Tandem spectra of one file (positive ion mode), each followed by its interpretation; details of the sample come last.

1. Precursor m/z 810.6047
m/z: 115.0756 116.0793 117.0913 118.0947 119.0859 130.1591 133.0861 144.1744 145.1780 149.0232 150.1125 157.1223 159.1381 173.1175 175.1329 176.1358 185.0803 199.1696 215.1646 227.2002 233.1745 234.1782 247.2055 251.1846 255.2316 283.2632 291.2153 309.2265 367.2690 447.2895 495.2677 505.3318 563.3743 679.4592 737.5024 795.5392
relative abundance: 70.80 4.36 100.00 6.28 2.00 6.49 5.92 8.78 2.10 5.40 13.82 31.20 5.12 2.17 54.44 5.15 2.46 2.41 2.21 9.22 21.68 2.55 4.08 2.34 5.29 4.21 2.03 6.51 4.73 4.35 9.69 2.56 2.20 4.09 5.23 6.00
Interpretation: By mass alone: 130.1591 C8H20N+, 117.0913 C6H13O2+, 115.0756 C6H11O2+. No formula scored well. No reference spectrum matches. Retention time: 66.8 min.

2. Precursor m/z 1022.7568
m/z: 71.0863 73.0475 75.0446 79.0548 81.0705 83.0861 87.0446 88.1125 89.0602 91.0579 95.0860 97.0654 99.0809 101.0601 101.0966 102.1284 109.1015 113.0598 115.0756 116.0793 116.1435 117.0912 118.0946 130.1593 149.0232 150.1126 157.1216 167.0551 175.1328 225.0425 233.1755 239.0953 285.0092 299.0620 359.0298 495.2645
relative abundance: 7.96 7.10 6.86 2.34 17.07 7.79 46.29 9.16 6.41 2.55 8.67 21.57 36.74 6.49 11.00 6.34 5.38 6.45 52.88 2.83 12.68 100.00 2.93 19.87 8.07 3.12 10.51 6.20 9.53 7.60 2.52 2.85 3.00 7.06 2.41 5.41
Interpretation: By mass alone: 130.1593 C8H20N+, 117.0912 C6H13O2+, 116.1435 C7H18N+, 115.0756 C6H11O2+, 113.0598 C6H9O2+, 109.1015 C8H13+, 102.1284 C6H16N+, 101.0966 C6H13O+, 101.0601 C5H9O2+, 99.0809 C6H11O+, 97.0654 C6H9O+, 95.0860 C7H11+, 89.0602 C4H9O2+, 88.1125 C5H14N+, 87.0446 C4H7O2+, 83.0861 C6H11+, 81.0705 C6H9+, 75.0446 C3H7O2+, 71.0863 C5H11+. No formula scored well. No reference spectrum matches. Retention time: 66.8 min.

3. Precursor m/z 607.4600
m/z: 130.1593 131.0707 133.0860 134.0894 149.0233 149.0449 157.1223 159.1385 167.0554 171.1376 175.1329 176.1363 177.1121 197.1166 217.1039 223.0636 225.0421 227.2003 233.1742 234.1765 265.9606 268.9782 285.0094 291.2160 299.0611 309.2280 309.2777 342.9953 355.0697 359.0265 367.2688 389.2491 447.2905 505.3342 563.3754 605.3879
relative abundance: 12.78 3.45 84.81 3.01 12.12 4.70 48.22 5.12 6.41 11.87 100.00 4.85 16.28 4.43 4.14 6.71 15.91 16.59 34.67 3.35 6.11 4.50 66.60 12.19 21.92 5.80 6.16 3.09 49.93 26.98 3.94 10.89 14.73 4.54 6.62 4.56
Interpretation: By mass alone: 159.1385 C9H19O2+, 130.1593 C8H20N+. No formula scored well. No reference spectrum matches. Retention time: 66.8 min.

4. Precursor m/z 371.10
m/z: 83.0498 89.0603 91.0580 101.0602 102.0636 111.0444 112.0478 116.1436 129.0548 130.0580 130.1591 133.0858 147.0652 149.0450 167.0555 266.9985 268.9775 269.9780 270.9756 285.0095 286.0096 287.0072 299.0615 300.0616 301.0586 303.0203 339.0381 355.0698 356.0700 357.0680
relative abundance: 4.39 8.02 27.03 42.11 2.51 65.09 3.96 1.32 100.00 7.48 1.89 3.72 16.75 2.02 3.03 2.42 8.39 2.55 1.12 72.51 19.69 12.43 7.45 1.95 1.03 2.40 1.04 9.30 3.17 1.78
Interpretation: By mass alone: 129.0548 C6H9O3+, 111.0444 C6H7O2+, 101.0602 C5H9O2+, 89.0603 C4H9O2+. No formula scored well. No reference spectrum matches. Retention time: 66.8 min.

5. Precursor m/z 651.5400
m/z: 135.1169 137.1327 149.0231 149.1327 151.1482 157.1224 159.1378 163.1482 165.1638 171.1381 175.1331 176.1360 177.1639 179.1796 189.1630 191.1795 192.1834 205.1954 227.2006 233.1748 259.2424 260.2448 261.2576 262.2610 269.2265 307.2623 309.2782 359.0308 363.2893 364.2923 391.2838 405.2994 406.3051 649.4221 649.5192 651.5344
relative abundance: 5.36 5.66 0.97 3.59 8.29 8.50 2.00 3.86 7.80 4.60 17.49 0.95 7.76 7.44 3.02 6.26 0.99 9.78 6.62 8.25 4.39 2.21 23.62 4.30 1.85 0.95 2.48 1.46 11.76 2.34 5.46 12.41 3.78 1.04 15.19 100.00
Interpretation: By mass alone: 149.1327 C11H17+, 137.1327 C10H17+. No formula scored well. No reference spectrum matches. Retention time: 66.9 min.

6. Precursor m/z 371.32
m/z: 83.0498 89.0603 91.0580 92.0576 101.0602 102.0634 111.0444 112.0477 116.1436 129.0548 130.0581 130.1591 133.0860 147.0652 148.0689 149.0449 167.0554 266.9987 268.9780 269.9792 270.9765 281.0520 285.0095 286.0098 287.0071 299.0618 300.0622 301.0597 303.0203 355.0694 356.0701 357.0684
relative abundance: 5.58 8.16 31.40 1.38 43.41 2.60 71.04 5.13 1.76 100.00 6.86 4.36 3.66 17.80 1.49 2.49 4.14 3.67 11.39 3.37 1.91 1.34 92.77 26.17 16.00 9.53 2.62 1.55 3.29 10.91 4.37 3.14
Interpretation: Likely siloxane background ion. A better scan would help confirm this. Confidence 0.93. Retention time: 66.9 min.

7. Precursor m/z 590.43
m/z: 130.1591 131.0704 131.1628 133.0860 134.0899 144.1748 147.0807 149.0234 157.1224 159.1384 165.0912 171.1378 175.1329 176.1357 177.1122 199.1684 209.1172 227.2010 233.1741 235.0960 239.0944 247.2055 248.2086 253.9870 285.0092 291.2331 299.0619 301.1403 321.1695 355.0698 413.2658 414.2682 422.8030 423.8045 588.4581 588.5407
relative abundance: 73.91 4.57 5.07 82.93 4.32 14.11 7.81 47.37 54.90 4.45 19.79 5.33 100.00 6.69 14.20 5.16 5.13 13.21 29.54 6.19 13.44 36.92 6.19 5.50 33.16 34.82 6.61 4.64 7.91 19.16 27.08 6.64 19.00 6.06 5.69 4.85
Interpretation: By mass alone: 147.0807 C10H11O+, 130.1591 C8H20N+. No formula scored well. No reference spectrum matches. Retention time: 66.9 min.

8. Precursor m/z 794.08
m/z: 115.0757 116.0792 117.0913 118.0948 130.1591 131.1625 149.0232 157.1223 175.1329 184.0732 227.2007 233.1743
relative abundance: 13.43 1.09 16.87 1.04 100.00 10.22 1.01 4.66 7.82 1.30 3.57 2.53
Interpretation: By mass alone: 130.1591 C8H20N+, 117.0913 C6H13O2+, 115.0757 C6H11O2+. No formula scored well. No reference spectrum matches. Retention time: 66.9 min.

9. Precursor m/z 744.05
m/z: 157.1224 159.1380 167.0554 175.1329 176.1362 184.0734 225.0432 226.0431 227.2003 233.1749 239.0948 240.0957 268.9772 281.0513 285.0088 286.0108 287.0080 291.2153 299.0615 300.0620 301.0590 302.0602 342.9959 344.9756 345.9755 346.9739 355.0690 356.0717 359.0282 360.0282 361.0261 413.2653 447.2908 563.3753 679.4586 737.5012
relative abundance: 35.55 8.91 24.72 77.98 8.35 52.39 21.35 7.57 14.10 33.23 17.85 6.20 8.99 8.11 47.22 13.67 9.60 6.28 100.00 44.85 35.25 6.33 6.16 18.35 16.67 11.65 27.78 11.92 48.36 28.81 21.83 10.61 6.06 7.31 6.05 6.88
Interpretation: Likely siloxane background ion. Confidence 0.95. Retention time: 66.9 min.

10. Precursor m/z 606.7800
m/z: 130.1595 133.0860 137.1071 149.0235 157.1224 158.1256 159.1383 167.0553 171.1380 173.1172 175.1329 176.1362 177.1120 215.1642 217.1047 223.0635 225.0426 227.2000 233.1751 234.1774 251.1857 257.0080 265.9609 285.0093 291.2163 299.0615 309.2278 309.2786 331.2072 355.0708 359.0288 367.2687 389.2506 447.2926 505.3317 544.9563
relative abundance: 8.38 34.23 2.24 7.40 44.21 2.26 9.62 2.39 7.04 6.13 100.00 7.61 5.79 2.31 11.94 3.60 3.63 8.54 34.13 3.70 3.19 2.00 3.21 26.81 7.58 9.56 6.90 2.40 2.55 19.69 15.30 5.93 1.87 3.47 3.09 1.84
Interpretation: By mass alone: 159.1383 C9H19O2+, 130.1595 C8H20N+. No formula scored well. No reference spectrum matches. Retention time: 66.9 min.

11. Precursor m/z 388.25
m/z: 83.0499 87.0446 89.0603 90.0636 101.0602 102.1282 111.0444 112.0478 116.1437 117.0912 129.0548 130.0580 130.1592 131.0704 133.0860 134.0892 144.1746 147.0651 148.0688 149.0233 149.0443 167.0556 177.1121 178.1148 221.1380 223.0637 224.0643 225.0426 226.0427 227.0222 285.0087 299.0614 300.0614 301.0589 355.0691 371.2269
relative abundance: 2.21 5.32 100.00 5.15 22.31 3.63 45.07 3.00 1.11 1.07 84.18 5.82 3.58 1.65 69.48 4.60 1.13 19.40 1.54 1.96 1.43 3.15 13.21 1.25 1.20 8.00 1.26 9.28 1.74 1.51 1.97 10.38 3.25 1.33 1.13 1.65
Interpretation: By mass alone: 111.0444 C6H7O2+, 101.0602 C5H9O2+, 89.0603 C4H9O2+, 87.0446 C4H7O2+. No formula scored well. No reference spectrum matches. Retention time: 66.9 min.

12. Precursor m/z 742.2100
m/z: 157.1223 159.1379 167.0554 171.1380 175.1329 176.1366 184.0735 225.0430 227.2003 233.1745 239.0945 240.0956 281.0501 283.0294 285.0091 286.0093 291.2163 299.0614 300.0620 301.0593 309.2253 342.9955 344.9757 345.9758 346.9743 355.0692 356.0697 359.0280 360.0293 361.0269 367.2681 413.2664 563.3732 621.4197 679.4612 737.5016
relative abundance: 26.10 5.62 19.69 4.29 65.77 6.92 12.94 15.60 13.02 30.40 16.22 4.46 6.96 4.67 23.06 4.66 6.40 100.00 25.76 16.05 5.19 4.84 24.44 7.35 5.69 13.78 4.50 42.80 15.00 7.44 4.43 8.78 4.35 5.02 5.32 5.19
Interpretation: Likely siloxane background ion. Confidence 0.95. Retention time: 66.9 min.

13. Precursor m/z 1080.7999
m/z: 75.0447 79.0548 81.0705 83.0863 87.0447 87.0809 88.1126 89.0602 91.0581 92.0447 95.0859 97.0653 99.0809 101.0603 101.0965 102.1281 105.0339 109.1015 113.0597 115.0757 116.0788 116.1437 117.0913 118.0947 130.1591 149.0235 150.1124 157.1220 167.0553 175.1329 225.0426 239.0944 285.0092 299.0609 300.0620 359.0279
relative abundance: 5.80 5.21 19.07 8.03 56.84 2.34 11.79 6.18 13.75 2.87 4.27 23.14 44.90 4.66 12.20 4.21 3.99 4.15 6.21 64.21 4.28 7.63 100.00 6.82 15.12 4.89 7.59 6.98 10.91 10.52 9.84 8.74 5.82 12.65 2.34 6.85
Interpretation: By mass alone: 117.0913 C6H13O2+, 116.1437 C7H18N+, 115.0757 C6H11O2+, 101.0965 C6H13O+, 99.0809 C6H11O+, 97.0653 C6H9O+, 89.0602 C4H9O2+, 88.1126 C5H14N+, 87.0447 C4H7O2+, 83.0863 C6H11+, 81.0705 C6H9+, 79.0548 C6H7+, 75.0447 C3H7O2+. No formula scored well. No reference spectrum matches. Retention time: 67.0 min.

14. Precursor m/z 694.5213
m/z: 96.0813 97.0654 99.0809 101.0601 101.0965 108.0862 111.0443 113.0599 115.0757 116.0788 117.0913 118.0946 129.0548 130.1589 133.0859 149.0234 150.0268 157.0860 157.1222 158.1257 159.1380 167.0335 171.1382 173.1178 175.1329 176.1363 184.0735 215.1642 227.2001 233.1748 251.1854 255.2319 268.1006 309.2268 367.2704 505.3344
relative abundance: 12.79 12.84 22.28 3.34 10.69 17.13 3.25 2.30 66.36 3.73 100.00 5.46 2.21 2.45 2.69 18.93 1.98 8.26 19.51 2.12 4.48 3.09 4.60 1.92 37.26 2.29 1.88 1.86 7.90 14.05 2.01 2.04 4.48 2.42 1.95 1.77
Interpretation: By mass alone: 117.0913 C6H13O2+, 115.0757 C6H11O2+, 101.0965 C6H13O+, 99.0809 C6H11O+, 97.0654 C6H9O+, 96.0813 C6H10N+. No formula scored well. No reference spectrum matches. Retention time: 67.0 min.

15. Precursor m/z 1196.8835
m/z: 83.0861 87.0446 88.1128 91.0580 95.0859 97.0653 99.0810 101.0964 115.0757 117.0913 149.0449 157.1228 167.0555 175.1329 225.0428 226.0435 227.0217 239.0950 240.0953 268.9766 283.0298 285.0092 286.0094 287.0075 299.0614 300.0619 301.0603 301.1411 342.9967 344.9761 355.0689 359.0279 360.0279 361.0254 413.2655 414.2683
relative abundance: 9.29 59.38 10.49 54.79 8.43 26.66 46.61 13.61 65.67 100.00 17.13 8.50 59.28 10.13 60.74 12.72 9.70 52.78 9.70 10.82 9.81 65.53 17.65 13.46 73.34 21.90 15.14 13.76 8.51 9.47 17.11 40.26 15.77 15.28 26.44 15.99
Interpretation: Likely siloxane background ion. A better scan would help confirm this. Confidence 0.93. Retention time: 67.0 min.

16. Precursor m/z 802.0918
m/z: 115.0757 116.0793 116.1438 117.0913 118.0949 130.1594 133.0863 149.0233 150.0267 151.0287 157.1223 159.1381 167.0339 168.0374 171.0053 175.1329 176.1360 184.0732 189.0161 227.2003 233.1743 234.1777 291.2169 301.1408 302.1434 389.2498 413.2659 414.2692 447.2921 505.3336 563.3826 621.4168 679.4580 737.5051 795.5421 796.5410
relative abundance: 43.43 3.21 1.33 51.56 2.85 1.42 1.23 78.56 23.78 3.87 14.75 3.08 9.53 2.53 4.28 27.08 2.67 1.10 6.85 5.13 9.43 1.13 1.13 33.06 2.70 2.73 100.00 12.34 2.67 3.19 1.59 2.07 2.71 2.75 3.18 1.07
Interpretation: By mass alone: 117.0913 C6H13O2+, 115.0757 C6H11O2+. No formula scored well. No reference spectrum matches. Retention time: 67.0 min.

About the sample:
Sample origin: Theonella swinhoei
Acquired on: Q Exactive
Material: whole sponge
Strain: yellow chemotype
Project: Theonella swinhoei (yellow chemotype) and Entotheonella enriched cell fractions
